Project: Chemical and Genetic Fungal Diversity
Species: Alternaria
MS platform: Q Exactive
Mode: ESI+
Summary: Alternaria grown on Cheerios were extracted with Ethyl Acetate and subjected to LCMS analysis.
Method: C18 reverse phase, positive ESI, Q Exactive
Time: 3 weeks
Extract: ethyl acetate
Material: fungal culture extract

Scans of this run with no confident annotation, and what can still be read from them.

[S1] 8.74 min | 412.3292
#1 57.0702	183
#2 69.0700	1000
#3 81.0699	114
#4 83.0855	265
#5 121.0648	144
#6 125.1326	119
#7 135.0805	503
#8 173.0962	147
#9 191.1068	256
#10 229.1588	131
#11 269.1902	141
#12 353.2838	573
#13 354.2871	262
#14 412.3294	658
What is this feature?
Ion formula probably C28H43O2+. What was isolated is the M+1 isotope of that ion. (p = 0.72)

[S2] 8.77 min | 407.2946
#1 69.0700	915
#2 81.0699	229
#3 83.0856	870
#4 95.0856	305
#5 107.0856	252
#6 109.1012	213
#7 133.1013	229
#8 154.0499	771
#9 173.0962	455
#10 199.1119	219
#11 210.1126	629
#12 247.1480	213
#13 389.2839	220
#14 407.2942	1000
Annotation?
Ion formula probably C28H39O2+. This scan alone may not settle the call. (p = 0.86).
Fragment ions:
69.0700 C5H9+
81.0699 C6H9+
83.0856 C6H11+
95.0856 C7H11+
107.0856 C8H11+
109.1012 C8H13+
133.1013 C10H13+
173.0962 C12H13O+
199.1119 C14H15O+
247.1480 C19H19+
389.2839 C28H37O+
407.2942 precursor

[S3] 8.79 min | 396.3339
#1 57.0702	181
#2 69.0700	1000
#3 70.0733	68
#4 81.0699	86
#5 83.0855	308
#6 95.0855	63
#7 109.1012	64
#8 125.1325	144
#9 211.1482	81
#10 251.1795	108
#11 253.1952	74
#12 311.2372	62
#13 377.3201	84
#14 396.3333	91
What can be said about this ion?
Ion formula probably C28H43O+. What was isolated is the M+1 isotope of that ion. (p = 0.90)

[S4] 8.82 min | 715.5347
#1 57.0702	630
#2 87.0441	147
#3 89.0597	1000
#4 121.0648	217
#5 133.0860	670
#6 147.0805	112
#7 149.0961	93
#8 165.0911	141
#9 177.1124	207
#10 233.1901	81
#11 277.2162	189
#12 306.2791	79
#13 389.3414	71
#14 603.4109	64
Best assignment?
Ion formula probably C40H75O10+. Another ion of the same compound would help confirm this. (p = 0.89).
Fragment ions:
57.0702 C4H9+
87.0441 C4H7O2+
121.0648 C8H9O+
147.0805 C10H11O+
149.0961 C10H13O+
165.0911 C10H13O2+
233.1901 C16H25O+
277.2162 C18H29O2+
389.3414 C26H45O2+
603.4109 C32H59O10+

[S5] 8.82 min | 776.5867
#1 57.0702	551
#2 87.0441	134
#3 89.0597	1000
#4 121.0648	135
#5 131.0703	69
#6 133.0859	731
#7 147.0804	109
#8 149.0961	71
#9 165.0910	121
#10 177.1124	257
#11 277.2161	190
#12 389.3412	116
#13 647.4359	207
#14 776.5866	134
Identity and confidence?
Likely formula C42H78O11 ([M+NH4]+, ion C42H82NO11+). (p = 0.75).
Fragment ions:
57.0702 C4H9+
87.0441 C4H7O2+
121.0648 C8H9O+
131.0703 C6H11O3+
147.0804 C10H11O+
149.0961 C10H13O+
165.0910 C10H13O2+
277.2161 C18H29O2+
389.3412 C26H45O2+
647.4359 C34H63O11+
776.5866 precursor

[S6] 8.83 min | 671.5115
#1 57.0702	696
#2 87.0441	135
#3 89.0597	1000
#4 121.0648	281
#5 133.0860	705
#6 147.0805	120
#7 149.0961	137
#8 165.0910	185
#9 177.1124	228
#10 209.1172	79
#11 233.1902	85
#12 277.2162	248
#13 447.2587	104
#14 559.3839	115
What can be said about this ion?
By mass alone: 149.0961 C10H13O+, 133.0860 C6H13O3+, 121.0648 C8H9O+, 89.0597 C4H9O2+, 87.0441 C4H7O2+, 57.0702 C4H9+. Ranked ion formulas (unconfirmed): C38H71O9+ (97% of fragment height). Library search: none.

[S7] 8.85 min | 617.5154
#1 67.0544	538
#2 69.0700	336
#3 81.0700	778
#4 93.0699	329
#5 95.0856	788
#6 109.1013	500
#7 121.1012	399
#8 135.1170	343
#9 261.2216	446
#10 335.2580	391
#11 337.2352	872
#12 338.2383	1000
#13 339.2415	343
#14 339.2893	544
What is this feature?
Ion formula probably C39H69O5+. (p = 0.70).
Fragment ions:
67.0544 C5H7+
69.0700 C5H9+
81.0700 C6H9+
93.0699 C7H9+
95.0856 C7H11+
109.1013 C8H13+
135.1170 C10H15+
261.2216 C18H29O+
335.2580 C21H35O3+
339.2893 C21H39O3+

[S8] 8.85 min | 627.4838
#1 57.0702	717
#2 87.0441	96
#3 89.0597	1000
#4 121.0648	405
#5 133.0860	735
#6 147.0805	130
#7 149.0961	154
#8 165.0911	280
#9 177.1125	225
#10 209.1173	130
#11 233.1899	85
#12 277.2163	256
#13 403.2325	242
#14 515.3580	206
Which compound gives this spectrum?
Ion formula probably C36H67O8+. Another ion of the same compound would help confirm this. (p = 0.69).
Fragment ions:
57.0702 C4H9+
87.0441 C4H7O2+
121.0648 C8H9O+
147.0805 C10H11O+
149.0961 C10H13O+
165.0911 C10H13O2+
209.1173 C12H17O3+
233.1899 C16H25O+
277.2163 C18H29O2+
403.2325 C20H35O8+
515.3580 C28H51O8+
